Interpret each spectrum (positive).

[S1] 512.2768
	359.1412 = 5
	227.0838 = 100 C12H16ClO2+
	173.0961 = 11 C12H13O+
	145.1012 = 5 C11H13+
	135.0804 = 47 C9H11O+
	133.1014 = 4 C10H13+
	95.0857 = 7 C7H11+
	93.0700 = 6 C7H9+
	89.0595 = 5
Call: Likely formula C27H39ClO6 ([M+NH4]+, ion C27H43ClNO6+). RT 360 s.
Chance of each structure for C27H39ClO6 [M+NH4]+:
- CCCCOCCOCC(O)COc1ccc(C(C)(C)c2ccc(OCC(O)CCl)cc2)cc1 (in silico): 0.19
- none of these: 0.81

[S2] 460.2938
	363.3111 = 81 C20H43O5+ loss of H3NO3S
	195.1231 = 28 C8H19O5+
	177.1129 = 8 C8H17O4+
	151.0968 = 5 C6H15O4+
	133.0860 = 39 C6H13O3+
	107.0703 = 7 C4H11O3+
	89.0599 = 100 C4H9O2+
	85.1015 = 15 C6H13+
Call: [M+NH4]+ of C20H42O8S; probably CCCCCCCCCCCCOCCOCCOCCOCCOS(=O)(=O)O or a near isomer. Class: Organic sulfuric acids and derivatives. RT 360 s.
Chance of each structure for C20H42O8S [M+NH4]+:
- CCCCCCCCCCCCOCCOCCOCCOCCOS(=O)(=O)O: 0.75
- none of these: 0.25

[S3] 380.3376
	363.3115 = 49 C20H43O5+ loss of NH3
	339.1586 = 19
	195.1234 = 25 C8H19O5+
	177.1122 = 12
	155.0806 = 5
	151.0965 = 6 C6H15O4+
	142.9386 = 9
	133.0860 = 34
	89.0598 = 100
	85.1013 = 15 C6H13+
Call: [M+NH4]+ of C20H42O5; probably 3,6,9,12-Tetraoxatetracosan-1-ol, CCCCCCCCCCCCOCCOCCOCCOCCO or a near isomer. RT 360 s.
Chance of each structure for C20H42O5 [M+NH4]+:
- 3,6,9,12-Tetraoxatetracosan-1-ol, CCCCCCCCCCCCOCCOCCOCCOCCO: 0.81
- 2-[2-[2-[2-(3-methylundecoxy)ethoxy]ethoxy]ethoxy]ethanol, CCCCCCCCC(C)CCOCCOCCOCCOCCO: 0.06
- none of these: 0.13

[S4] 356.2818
	227.1281 = 82 C12H19O4+
	209.1174 = 5
	165.0913 = 67 C10H13O2+
	147.0806 = 5 C10H11O+
	139.0756 = 7 C8H11O2+
	133.0862 = 19
	121.0649 = 100 C8H9O+
	95.0494 = 6 C6H7O+
	93.0699 = 17 C7H9+
	89.0599 = 34
Call: [M+NH4]+ of C20H34O4; best candidate, uncertain: CC(C)(C)CC(C)(C)c1ccc(OCCOCCOCCO)cc1. RT 361 s.
Chance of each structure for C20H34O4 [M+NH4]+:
- CC(C)(C)CC(C)(C)c1ccc(OCCOCCOCCO)cc1: 0.63
- CCCCCC(C)(C)c1ccc(OCCOCCOCCO)cc1: 0.06
- none of these: 0.31

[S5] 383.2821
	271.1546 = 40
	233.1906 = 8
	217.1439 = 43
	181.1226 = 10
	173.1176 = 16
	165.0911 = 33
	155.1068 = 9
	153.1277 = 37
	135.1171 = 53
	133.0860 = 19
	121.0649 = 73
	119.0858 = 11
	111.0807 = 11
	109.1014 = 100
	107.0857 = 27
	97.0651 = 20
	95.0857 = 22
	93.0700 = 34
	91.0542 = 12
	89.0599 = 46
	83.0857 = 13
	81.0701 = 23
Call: Low-mass fragments fit 173.1176 C9H17O3+, 155.1068 C9H15O2+, 153.1277 C10H17O+, 135.1171 C10H15+, 133.0860 C6H13O3+, 121.0649 C8H9O+, 119.0858 C9H11+, 111.0807 C7H11O+, 109.1014 C8H13+, 107.0857 C8H11+, 97.0651 C6H9O+, 95.0857 C7H11+, 93.0700 C7H9+, 91.0542 C7H7+, 89.0599 C4H9O2+, 83.0857 C6H11+, 81.0701 C6H9+. Commonly read as 133.0860 (polyethylene glycol unit), 89.0599 (polyethylene glycol unit), though other structures fit. No confident formula. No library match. RT 361 s.

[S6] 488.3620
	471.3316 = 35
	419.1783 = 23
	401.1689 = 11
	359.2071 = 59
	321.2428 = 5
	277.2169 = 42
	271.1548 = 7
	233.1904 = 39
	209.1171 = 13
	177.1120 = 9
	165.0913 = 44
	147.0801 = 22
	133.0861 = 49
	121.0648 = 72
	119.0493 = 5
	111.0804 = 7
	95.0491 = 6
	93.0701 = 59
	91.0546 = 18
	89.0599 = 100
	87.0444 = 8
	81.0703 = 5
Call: Low-mass fragments fit 133.0861 C6H13O3+, 121.0648 C8H9O+, 111.0804 C7H11O+, 95.0491 C6H7O+, 93.0701 C7H9+, 91.0546 C7H7+, 89.0599 C4H9O2+, 87.0444 C4H7O2+. Commonly read as 133.0861 (polyethylene glycol unit), 91.0546 (benzyl or tropylium), 89.0599 (polyethylene glycol unit), though other structures fit. No confident formula. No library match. RT 362 s.

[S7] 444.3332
	441.5159 = 5
	427.3059 = 37 C24H43O6+ loss of NH3
	395.9649 = 5
	315.1807 = 100 C16H27O6+ (piece *c1ccc(OCCOCCOCCOCCOCCO)cc1)
	277.2165 = 17
	271.1549 = 7 C14H23O5+
	233.1901 = 23 C16H25O+ (piece *CCOc1ccc(C(C)(C)CC(C)(C)C)cc1)
	227.1284 = 7 C12H19O4+
	209.1180 = 13 C12H17O3+
	184.9853 = 4
	177.1118 = 6
	173.2227 = 4
	165.0914 = 47 C10H13O2+
	160.1844 = 6
	147.0807 = 12 C10H11O+
	133.0862 = 53
	121.0649 = 84 C8H9O+
	117.0537 = 5
	93.0703 = 12 C7H9+
	89.0599 = 69
	87.0442 = 5 C4H7O2+
Call: [M+NH4]+ of C24H42O6, probably CC(C)(C)CC(C)(C)c1ccc(OCCOCCOCCOCCOCCO)cc1. Class: Benzene and substituted derivatives. RT 363 s.
Chance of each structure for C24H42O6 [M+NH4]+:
- CC(C)(C)CC(C)(C)c1ccc(OCCOCCOCCOCCOCCO)cc1: 0.76
- none of these: 0.24

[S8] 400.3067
	383.2794 = 14 C22H39O5+ loss of NH3
	277.2158 = 6
	271.1540 = 100 C14H23O5+ (piece *c1ccc(OCCOCCOCCOCCO)cc1)
	233.1894 = 7
	226.2172 = 9 C14H28NO+
	209.1181 = 11 C12H17O3+
	177.1137 = 6
	165.0914 = 46 C10H13O2+
	149.0965 = 7 C10H13O+
	147.0805 = 7 C10H11O+
	133.0858 = 26
	126.8475 = 5
	121.0647 = 87 C8H9O+
	93.0701 = 12 C7H9+
	89.0599 = 55
Call: [M+NH4]+ of C22H38O5, probably Triton X-45(n=4), CC(C)(C)CC(C)(C)c1ccc(OCCOCCOCCOCCO)cc1. Class: Benzene and substituted derivatives. RT 363 s.
Chance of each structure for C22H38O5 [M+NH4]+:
- Triton X-45(n=4), CC(C)(C)CC(C)(C)c1ccc(OCCOCCOCCOCCO)cc1: 0.78
- none of these: 0.22

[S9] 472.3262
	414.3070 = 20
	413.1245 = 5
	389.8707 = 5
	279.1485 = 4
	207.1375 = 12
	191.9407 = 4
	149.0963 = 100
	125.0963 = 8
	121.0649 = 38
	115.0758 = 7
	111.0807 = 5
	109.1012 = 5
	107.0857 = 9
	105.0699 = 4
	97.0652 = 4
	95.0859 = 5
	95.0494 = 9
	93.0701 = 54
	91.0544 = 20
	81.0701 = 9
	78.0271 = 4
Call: Low-mass fragments fit 149.0963 C10H13O+, 125.0963 C8H13O+, 121.0649 C8H9O+, 115.0758 C6H11O2+, 107.0857 C8H11+, 95.0859 C7H11+, 95.0494 C6H7O+, 93.0701 C7H9+, 91.0544 C7H7+, 81.0701 C6H9+. Commonly read as 91.0544 (benzyl or tropylium), though other structures fit. Tentative formulas, best first: C25H46NO7+, score 0.33. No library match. RT 365 s.

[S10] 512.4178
	495.3878 = 15 C26H55O8+ loss of NH3
	327.2022 = 9 C14H31O8+
	257.2465 = 5
	177.1124 = 11 C8H17O4+
	133.0860 = 52 C6H13O3+
	117.0912 = 5 C6H13O2+
	99.1173 = 5 C7H15+
	97.1011 = 5 C7H13+
	89.0599 = 100 C4H9O2+
	85.1013 = 16 C6H13+
Call: Tentatively Dodecylheptaglycol, CCCCCCCCCCCCOCCOCCOCCOCCOCCOCCOCCO or a related isomer (C26H54O8, [M+NH4]+). Class: Organooxygen compounds. RT 369 s.
Chance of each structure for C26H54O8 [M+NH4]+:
- Dodecylheptaglycol, CCCCCCCCCCCCOCCOCCOCCOCCOCCOCCOCCO: 0.70
- none of these: 0.30

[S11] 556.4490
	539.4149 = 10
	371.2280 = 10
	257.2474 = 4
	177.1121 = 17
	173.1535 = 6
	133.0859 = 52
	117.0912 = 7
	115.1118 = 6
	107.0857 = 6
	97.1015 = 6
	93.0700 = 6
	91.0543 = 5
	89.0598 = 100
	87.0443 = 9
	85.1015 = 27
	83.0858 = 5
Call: Low-mass fragments fit 173.1535 C10H21O2+, 133.0859 C6H13O3+, 117.0912 C6H13O2+, 115.1118 C7H15O+, 107.0857 C8H11+, 97.1015 C7H13+, 93.0700 C7H9+, 89.0598 C4H9O2+, 87.0443 C4H7O2+, 85.1015 C6H13+, 83.0858 C6H11+. Commonly read as 133.0859 (polyethylene glycol unit), 89.0598 (polyethylene glycol unit), though other structures fit. No confident formula. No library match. RT 372 s.

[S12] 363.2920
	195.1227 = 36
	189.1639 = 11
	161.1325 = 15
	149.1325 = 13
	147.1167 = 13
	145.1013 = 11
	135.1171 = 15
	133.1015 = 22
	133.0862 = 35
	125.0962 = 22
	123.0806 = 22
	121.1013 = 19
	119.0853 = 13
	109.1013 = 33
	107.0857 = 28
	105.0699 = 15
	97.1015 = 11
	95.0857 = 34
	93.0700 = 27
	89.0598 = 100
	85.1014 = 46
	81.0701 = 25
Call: Low-mass fragments fit 161.1325 C12H17+, 149.1325 C11H17+, 147.1167 C11H15+, 145.1013 C11H13+, 135.1171 C10H15+, 133.1015 C10H13+, 133.0862 C6H13O3+, 125.0962 C8H13O+, 123.0806 C8H11O+, 121.1013 C9H13+, 119.0853 C9H11+, 109.1013 C8H13+, 107.0857 C8H11+, 105.0699 C8H9+, 97.1015 C7H13+, 95.0857 C7H11+, 93.0700 C7H9+, 89.0598 C4H9O2+, 85.1014 C6H13+, 81.0701 C6H9+. Commonly read as 133.0862 (polyethylene glycol unit), 89.0598 (polyethylene glycol unit), though other structures fit. No confident formula. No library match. RT 376 s.

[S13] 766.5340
	661.9828 = 9
	636.1708 = 7
	291.9981 = 7
	291.2327 = 20 C19H31O2+
	247.2059 = 37 C17H27O+
	177.1117 = 9 C8H17O4+
	149.0966 = 8 C10H13O+
	147.0805 = 19 C10H11O+
	133.0862 = 49 C6H13O3+
	125.9258 = 6
	121.0646 = 22 C8H9O+
	105.0701 = 6 C8H9+
	89.0598 = 100 C4H9O2+
	87.0441 = 25 C4H7O2+
	86.0567 = 5
	85.1013 = 24 C6H13+
Call: Tentatively CCCCCCCCCc1ccc(OCCOCCOCCOCCOCCOCCOCCOCCOCCOCCOCCOCCO)cc1 or a related isomer (C39H72O13, [M+NH4]+). RT 379 s.
Chance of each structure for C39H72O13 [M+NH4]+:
- CCCCCCCCCc1ccc(OCCOCCOCCOCCOCCOCCOCCOCCOCCOCCOCCOCCO)cc1: 0.33
- CCCCCCC(C)(C)c1ccc(OCCOCCOCCOCCOCCOCCOCCOCCOCCOCCOCCOCCO)cc1: 0.04
- none of these: 0.63

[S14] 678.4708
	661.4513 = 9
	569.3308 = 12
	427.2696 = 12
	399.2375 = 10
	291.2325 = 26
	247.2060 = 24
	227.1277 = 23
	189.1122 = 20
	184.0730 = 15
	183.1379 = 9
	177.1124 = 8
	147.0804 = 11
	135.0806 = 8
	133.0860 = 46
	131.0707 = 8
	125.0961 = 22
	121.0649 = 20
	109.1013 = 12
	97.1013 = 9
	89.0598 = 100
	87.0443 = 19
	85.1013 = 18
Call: Tentative formulas, best first: C35H69NO9P+, score 0.68. If C35H69NO9P+: peaks explained: 291.2325 C19H31O2+, 247.2060 C17H27O+, 227.1277 C12H19O4+, 189.1122 C9H17O4+, 184.0730 C5H15NO4P+, 183.1379 C11H19O2+, 147.0804 C10H11O+, 135.0806 C9H11O+, 131.0707 C6H11O3+, 125.0961 C8H13O+, 121.0649 C8H9O+, 109.1013 C8H13+, 97.1013 C7H13+, 87.0443 C4H7O2+, 85.1013 C6H13+. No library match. RT 379 s.

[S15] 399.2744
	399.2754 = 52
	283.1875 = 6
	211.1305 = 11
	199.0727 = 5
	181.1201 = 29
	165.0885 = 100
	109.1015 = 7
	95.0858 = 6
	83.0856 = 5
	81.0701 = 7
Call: The ion is C22H39O6+. This scan alone may not settle the call. Some main peaks are unassigned, so the spectrum may be mixed. RT 379 s.

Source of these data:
Study organism: Homo sapiens
Mass spectrometer: Q Exactive
This injection: extract: ethanol; material: surface swab; setting: house
Title: Homechem LCMS data
